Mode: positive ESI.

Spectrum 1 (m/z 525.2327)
55.0551;7 = C4H7+
67.0550;9 = C5H7+
79.0184;5 = C5H3O+
81.0706;8 = C6H9+
83.0498;38 = C5H7O+
85.0289;5 = C4H5O2+
93.0704;6 = C7H9+
95.0862;9 = C7H11+
109.1016;14 = C8H13+
135.1170;7 = C10H15+
137.0961;32 = C9H13O+
143.0339;8 = C6H7O4+
153.0182;100 = C7H5O4+
155.1069;6 = C9H15O2+
171.0292;7 = C7H7O5+
193.1586;28 = C13H21O+
315.0703;12
525.2296;8 = precursor
Best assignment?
Ion C26H37O11+, likely [M+H]+ of C26H36O11; structure open. Confidence 0.78. CE 27.5.
Candidates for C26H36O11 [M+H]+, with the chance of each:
- CC1=CC(=O)CC(C)(C)C1CCC(C)OC1OC(COC(=O)c2cc(O)c(O)c(O)c2)C(O)C(O)C1O, p=30%
- none of these, p=70%

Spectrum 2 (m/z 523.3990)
55.0551;21 = C4H7+
57.0708;46 = C4H9+
67.0551;32 = C5H7+
69.0706;17 = C5H9+
71.0863;31 = C5H11+
79.0549;17 = C6H7+
81.0341;52 = C5H5O+
81.0705;38 = C6H9+
83.0861;29 = C6H11+
85.0291;27 = C4H5O2+
85.1017;19 = C6H13+
91.0548;26 = C7H7+
95.0497;17 = C6H7O+
95.0862;30 = C7H11+
109.1015;17 = C8H13+
193.1224;52 = C12H17O2+
211.1327;56 = C12H19O3+
523.3995;100 = precursor
Best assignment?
Tentative composition C31H55O6+. Confidence 0.81. CE 27.5.

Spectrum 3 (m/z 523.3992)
55.0552;21 = C4H7+
57.0708;53 = C4H9+
67.0550;37 = C5H7+
71.0863;43 = C5H11+
79.0550;20 = C6H7+
81.0341;53 = C5H5O+
81.0705;53 = C6H9+
83.0861;40 = C6H11+
85.0291;27 = C4H5O2+
85.1018;19 = C6H13+
91.0549;24 = C7H7+
95.0495;23 = C6H7O+
95.0861;44 = C7H11+
105.0703;20 = C8H9+
109.1015;18 = C8H13+
193.1224;53 = C12H17O2+
211.1327;57 = C12H19O3+
523.3989;100 = precursor
Which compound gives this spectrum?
Tentative composition C31H55O6+. Confidence 0.81. CE 27.5.

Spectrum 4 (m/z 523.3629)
55.0551;64 = C4H7+
67.0549;100 = C5H7+
79.0548;50 = C6H7+
81.0705;79 = C6H9+
83.0862;41 = C6H11+
91.0548;30 = C7H7+
93.0704;45 = C7H9+
95.0860;67 = C7H11+
97.1016;77 = C7H13+
107.0858;45 = C8H11+
109.1014;29 = C8H13+
121.1013;25 = C9H13+
125.0964;50 = C8H13O+
189.1118;46 = C9H17O4+
227.1275;46 = C12H19O4+
245.1385;62 = C12H21O5+
261.2212;46 = C18H29O+
335.2579;44 = C21H35O3+
Best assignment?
Tentative composition C30H51O7+. CE 27.5.

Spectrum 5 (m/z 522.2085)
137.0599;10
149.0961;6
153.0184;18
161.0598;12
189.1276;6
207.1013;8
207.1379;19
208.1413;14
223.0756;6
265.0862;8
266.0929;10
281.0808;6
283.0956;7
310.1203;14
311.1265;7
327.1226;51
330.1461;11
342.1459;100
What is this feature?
Precursor loses C6H12O6 to 342.1459. Fragments with one fitting formula: 149.0961 C10H13O+, 137.0599 C8H9O2+. Ranked ion formulas (unconfirmed): C24H32N3O10+ (100% of fragment height). CE 27.5.

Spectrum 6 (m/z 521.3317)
67.0550;42 = C5H7+
69.0706;95 = C5H9+
81.0706;100 = C6H9+
93.0703;67 = C7H9+
95.0860;70 = C7H11+
105.0702;44 = C8H9+
107.0861;54 = C8H11+
109.0651;30 = C7H9O+
109.1016;79 = C8H13+
119.0857;36 = C9H11+
121.1014;79 = C9H13+
123.1169;41 = C9H15+
133.1014;38 = C10H13+
135.1169;37 = C10H15+
137.0597;46 = C8H9O2+
147.1167;32 = C11H15+
305.2471;39
323.2560;33
Best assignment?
Ion C26H49O10+, likely [M+H]+ of C26H48O10; structure open. Confidence 0.74. CE 27.5.

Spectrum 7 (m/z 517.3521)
55.0550;34 = C4H7+
67.0551;71 = C5H7+
79.0550;100 = C6H7+
81.0342;39 = C5H5O+
81.0706;76 = C6H9+
83.0861;29 = C6H11+
91.0549;71 = C7H7+
93.0704;78 = C7H9+
95.0498;36 = C6H7O+
95.0860;40 = C7H11+
105.0704;47 = C8H9+
107.0862;30 = C8H11+
119.0857;31 = C9H11+
121.1014;54 = C9H13+
133.1013;33 = C10H13+
193.1225;52 = C12H17O2+
211.1327;44 = C12H19O3+
517.3519;90 = precursor
Annotation?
Tentative composition C31H49O6+. CE 27.5.

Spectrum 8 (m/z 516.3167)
81.0706;73 = C6H9+
85.0291;58 = C4H5O2+
93.0705;49 = C7H9+
95.0860;49 = C7H11+
105.0703;46 = C8H9+
107.0862;53 = C8H11+
109.1014;33 = C8H13+
119.0857;55 = C9H11+
121.1016;44 = C9H13+
133.1013;32 = C10H13+
145.1012;40 = C11H13+
147.1169;68 = C11H15+
149.1326;79 = C11H17+
193.1227;36 = C12H17O2+
255.2099;69
273.2215;100 = C19H29O+
291.2321;78 = C19H31O2+
301.2155;39
Best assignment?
Tentative composition C26H46NO9+. Confidence 0.83. CE 27.5.
Candidates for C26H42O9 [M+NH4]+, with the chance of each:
- CC1(C(=O)OC2OC(CO)C(O)C(O)C2O)CCCC2(C)C3CCC4CC3(CCC12)CC4(O)CO, p=14%
- andrographatoside, C=C1CCC2C(C)(C(=O)OC3OC(CO)C(O)C(O)C3O)CCCC2(C)C1CCC(=CCO)CO, p=14%
- CC1C2CCC3C4(C)CCCC(C)(C(=O)OC5OC(CO)C(O)C(O)C5O)C4CC(O)C3(C2)C1O, p=5%
- none of these, p=67%

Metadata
Study organism: Triadica sebifera
Acquired on: Q Exactive
Title: Reference metabolome of Triadica sebifera, several tissues, redundant spectra removed
